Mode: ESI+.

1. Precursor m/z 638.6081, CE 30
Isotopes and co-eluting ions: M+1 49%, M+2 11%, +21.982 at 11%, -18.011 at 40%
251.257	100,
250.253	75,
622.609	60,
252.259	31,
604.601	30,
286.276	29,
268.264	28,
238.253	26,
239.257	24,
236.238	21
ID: The ion is C40H80NO4+. This scan alone may not settle the call. Eluted at 1056 s.

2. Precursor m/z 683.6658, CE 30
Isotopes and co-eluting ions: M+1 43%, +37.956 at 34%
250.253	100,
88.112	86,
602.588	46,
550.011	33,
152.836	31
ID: Best ion formula, uncertain: C42H87N2O4+. Eluted at 1056 s.

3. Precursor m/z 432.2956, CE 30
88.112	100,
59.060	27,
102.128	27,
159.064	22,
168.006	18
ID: Best ion formula, uncertain: C22H42NO7+. This scan alone may not settle the call. The spectrum may be mixed. Eluted at 1056 s.
Annotated peaks: 168.006 C7H4O5+• | 159.064 C7H11O4+ | 102.128 C6H16N+ | 88.112 C5H14N+

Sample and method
Sample origin: Caenorhabditis elegans
Mass spectrometer: Thermo Orbitrap ID-X Tribrid
Sample: method: positive mode lipidomics, C18; medium: NGM plates with OP50, 51 mM NaCl; material: whole worms (day 1 adults); genotype: wild type; time: day 1 adult; sample source: C.Elegans tissue
Dataset: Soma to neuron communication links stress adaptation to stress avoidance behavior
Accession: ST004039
